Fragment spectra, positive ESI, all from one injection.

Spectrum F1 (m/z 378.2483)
strong (>30%): 129.019 [C5H5O4+] 185.081 [C9H13O4+ loss of C9H23NO3] 259.155 [C13H23O5+ loss of C5H13NO2] 361.224 [C18H33O7+ loss of NH3]
medium (5-30%): 89.062 112.014 130.021 147.124 157.019 163.111 [C11H15O+] 165.115 177.109 178.017 186.084 195.122 [C8H19O5+ loss of C10H17NO2] 196.129 211.089 234.751 260.157 277.286 287.148 309.077 323.182 343.251 350.117 359.252 362.225 363.304
What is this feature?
Tentatively Tributyl citrate, CCCCOC(=O)CC(O)(CC(=O)OCCCC)C(=O)OCCCC (C18H32O7, [M+NH4]+). Confidence 0.56. Retention 6.5 min.
Ranked candidates for C18H32O7 [M+NH4]+: 0.56 Tributyl citrate, CCCCOC(=O)CC(O)(CC(=O)OCCCC)C(=O)OCCCC; 0.14 tris(2-methylpropyl) 2-hydroxypropane-1,2,3-tricarboxylate, CC(C)COC(=O)CC(O)(CC(=O)OCC(C)C)C(=O)OCC(C)C; 0.07 5-hexoxy-3-hexoxycarbonyl-3-hydroxy-5-oxopentanoic acid, CCCCCCOC(=O)CC(O)(CC(=O)O)C(=O)OCCCCCC; 0.06 CCCCCCOC(=O)CC(O)(CC(=O)OCCCCCC)C(=O)O; 0.05 CCCCCCCCOC(=O)CC(O)(CC(=O)OCCCC)C(=O)O; 0.12 something else

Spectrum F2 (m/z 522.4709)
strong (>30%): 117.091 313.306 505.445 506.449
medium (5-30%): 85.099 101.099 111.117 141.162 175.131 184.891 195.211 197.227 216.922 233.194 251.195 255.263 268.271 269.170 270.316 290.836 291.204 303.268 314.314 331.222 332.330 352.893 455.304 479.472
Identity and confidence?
Neutral losses: NH3 to 505.445. Small ions: 141.162 C10H21+, 111.117 C8H15+. Retention 9.1 min.

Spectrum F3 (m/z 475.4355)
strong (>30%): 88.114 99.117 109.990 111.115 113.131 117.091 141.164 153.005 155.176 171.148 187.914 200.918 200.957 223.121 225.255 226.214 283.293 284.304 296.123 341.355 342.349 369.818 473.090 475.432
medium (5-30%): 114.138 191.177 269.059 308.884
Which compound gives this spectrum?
Small ions: 141.164 C10H21+, 113.131 C8H17+, 99.117 C7H15+. Retention 9.5 min.

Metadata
Organism or sample type: Homo sapiens
Instrument: maXis
Treatment: personal products resumed
Clinical group: healthy
Time: week 9
Method: C18 positive ESI, maXis Q-TOF
Material: skin swab, Arm
Study: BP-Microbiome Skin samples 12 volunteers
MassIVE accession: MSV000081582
